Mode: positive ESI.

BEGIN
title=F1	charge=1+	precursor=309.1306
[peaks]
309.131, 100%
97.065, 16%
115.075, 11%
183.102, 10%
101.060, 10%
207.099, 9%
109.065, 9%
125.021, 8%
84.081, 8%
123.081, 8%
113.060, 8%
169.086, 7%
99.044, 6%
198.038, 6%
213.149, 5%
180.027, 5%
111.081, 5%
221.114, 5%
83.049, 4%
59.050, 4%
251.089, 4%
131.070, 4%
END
Best ion formula, uncertain: C11H21N2O8+. The call may need more than this one scan. It comes off at 2.2 min.
Chance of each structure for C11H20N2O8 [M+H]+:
- 21% NC(=O)CCC(NCC(=O)C(O)C(O)C(O)CO)C(=O)O
- 79% not listed
Peak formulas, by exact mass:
- 309.131 = precursor
- 251.089 = C8H15N2O7+ (loss of C3H6O)
- 183.102 = C10H15O3+
- 169.086 = C9H13O3+
- 131.070 = C6H11O3+
- 115.075 = C6H11O2+
- 113.060 = C6H9O2+
- 111.081 = C7H11O+
- 109.065 = C7H9O+
- 101.060 = C5H9O2+
- 99.044 = C5H7O2+
- 97.065 = C6H9O+
- 84.081 = C5H10N+
- 83.049 = C5H7O+
- 59.050 = C3H7O+

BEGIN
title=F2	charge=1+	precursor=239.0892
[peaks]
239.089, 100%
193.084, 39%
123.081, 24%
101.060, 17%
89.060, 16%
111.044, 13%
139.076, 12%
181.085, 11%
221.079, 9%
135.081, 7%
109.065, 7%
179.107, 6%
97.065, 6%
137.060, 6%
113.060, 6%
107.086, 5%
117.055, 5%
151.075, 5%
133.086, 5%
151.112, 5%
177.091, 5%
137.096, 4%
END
Best ion formula, uncertain: C10H16NaO5+. A better scan would help confirm this. It comes off at 2.2 min.
Peak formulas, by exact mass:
- 239.089 = precursor
- 221.079 = C10H14NaO4+ (loss of H2O)
- 193.084 = C9H14NaO3+ (loss of CH2O2)
- 181.085 = C10H13O3+ (loss of H3NaO2)
- 151.075 = C9H11O2+ (loss of CH5NaO3)
- 139.076 = C8H11O2+
- 137.096 = C9H13O+
- 137.060 = C8H9O2+
- 135.081 = C9H11O+
- 133.086 = C6H13O3+
- 117.055 = C5H9O3+
- 113.060 = C6H9O2+
- 111.044 = C6H7O2+
- 109.065 = C7H9O+
- 107.086 = C8H11+
- 101.060 = C5H9O2+
- 97.065 = C6H9O+
- 89.060 = C4H9O2+

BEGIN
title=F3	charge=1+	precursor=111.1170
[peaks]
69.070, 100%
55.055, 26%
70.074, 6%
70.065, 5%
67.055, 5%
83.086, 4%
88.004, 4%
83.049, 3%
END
Ion C8H15+, likely [M+H-H2O]+ of C8H16O; structure open. A better scan would help confirm this. It comes off at 2.2 min.
Chance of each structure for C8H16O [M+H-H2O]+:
- 22% 1-Octen-3-ol, C=CC(O)CCCCC
- 78% not listed
Peak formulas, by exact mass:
- 83.086 = C6H11+ (loss of C2H4)
- 69.070 = C5H9+ (loss of C3H6)
- 67.055 = C5H7+ (loss of C3H8)
- 55.055 = C4H7+ (loss of C4H8)

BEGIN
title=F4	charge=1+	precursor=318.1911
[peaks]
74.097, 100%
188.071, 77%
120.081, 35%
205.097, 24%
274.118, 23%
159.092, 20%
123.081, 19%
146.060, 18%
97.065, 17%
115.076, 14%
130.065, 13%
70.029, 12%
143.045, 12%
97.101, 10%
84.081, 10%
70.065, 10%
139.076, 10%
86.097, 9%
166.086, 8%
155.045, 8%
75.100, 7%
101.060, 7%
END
The ion is C15H28NO6+. A better scan would help confirm this. It comes off at 2.2 min.
Peak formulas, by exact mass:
- 166.086 = C9H12NO2+
- 139.076 = C8H11O2+
- 115.076 = C6H11O2+
- 101.060 = C5H9O2+
- 97.101 = C7H13+
- 97.065 = C6H9O+

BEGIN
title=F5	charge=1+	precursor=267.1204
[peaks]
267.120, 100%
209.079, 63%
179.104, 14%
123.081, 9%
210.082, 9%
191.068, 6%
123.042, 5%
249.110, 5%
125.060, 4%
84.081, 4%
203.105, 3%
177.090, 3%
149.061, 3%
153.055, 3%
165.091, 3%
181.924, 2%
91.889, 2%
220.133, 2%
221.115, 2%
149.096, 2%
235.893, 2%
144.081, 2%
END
Ion C12H20NaO5+, likely [M+Na]+ of C12H20O5; structure open. It comes off at 2.2 min.
Peak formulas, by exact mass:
- 267.120 = precursor
- 249.110 = C12H18NaO4+ (loss of H2O)
- 209.079 = C9H14NaO4+ (loss of C3H6O)
- 203.105 = C11H16NaO2+ (loss of CH2O2 + H2O)
- 191.068 = C9H12NaO3+ (loss of C3H8O2)
- 179.104 = C9H16NaO2+ (loss of C3H4O3)
- 177.090 = C9H14NaO2+ (loss of C3H6O3)
- 165.091 = C10H13O2+
- 153.055 = C8H9O3+
- 149.061 = C9H9O2+
- 125.060 = C7H9O2+
- 123.042 = C5H8NaO2+

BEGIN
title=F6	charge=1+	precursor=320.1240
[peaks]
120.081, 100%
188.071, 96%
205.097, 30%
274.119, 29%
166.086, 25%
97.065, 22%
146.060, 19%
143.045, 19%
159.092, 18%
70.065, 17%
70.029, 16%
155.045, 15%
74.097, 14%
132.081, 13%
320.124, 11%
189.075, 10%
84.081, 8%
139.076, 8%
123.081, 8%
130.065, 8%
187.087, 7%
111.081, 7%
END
Tentatively aspartyltryptophan, NC(CC(=O)O)C(=O)NC(Cc1c[nH]c2ccccc12)C(=O)O or a related isomer (C15H17N3O5, [M+H]+). Class: Carboxylic acids and derivatives. It comes off at 2.2 min.
Chance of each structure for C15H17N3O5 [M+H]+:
- 34% aspartyltryptophan, NC(CC(=O)O)C(=O)NC(Cc1c[nH]c2ccccc12)C(=O)O
- 3% NC(CC(=O)NC(Cc1c[nH]c2ccccc12)C(=O)O)C(=O)O
- 63% not listed
Peak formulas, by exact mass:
- 320.124 = precursor
- 274.119 = C14H16N3O3+ (loss of CH2O2)
- 205.097 = C11H13N2O2+
- 188.071 = C11H10NO2+
- 187.087 = C11H11N2O+
- 166.086 = C9H12NO2+
- 159.092 = C10H11N2+
- 155.045 = C6H7N2O3+
- 146.060 = C9H8NO+
- 143.045 = C5H7N2O3+
- 139.076 = C8H11O2+
- 132.081 = C9H10N+
- 130.065 = C9H8N+
- 120.081 = C8H10N+
- 111.081 = C7H11O+
- 97.065 = C6H9O+
- 84.081 = C5H10N+
- 74.097 = C4H12N+
- 70.065 = C4H8N+
- 70.029 = C3H4NO+

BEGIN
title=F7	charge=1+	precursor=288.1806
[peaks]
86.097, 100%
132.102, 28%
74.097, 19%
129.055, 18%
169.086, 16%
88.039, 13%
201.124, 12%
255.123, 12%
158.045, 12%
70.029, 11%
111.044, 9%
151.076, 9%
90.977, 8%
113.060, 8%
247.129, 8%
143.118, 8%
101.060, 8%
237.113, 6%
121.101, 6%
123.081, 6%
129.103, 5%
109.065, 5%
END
Ion C14H26NO5+, likely [M+H]+ of C14H25NO5; structure open. Class: Carboxylic acids and derivatives. It comes off at 2.1 min.
Peak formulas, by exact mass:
- 169.086 = C9H13O3+
- 158.045 = C6H8NO4+
- 151.076 = C9H11O2+
- 132.102 = C6H14NO2+
- 129.055 = C6H9O3+
- 113.060 = C6H9O2+
- 111.044 = C6H7O2+
- 109.065 = C7H9O+
- 101.060 = C5H9O2+
- 88.039 = C3H6NO2+
- 86.097 = C5H12N+
- 74.097 = C4H12N+
- 70.029 = C3H4NO+

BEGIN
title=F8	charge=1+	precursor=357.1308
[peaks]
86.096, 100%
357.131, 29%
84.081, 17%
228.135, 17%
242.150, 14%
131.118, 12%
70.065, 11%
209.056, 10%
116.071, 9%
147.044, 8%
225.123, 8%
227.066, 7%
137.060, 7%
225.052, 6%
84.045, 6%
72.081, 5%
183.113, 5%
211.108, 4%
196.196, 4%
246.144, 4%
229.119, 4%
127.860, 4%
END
Fragments with one fitting formula: 137.060 C8H9O2+, 131.118 C6H15N2O+, 116.071 C5H10NO2+, 86.096 C5H12N+, 84.081 C5H10N+, 84.045 C4H6NO+, 70.065 C4H8N+. Possible markers: 86.096 (leucine or isoleucine immonium), 84.081 (lysine or pipecolate immonium). It comes off at 2.2 min.

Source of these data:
Source: Mus musculus
Mass spectrometer: Q Exactive
Run details: treatment: mono-colonized with Klebsiella sp; material: feces
Data set: Mono-Colonized GF Reporter Mice
Repository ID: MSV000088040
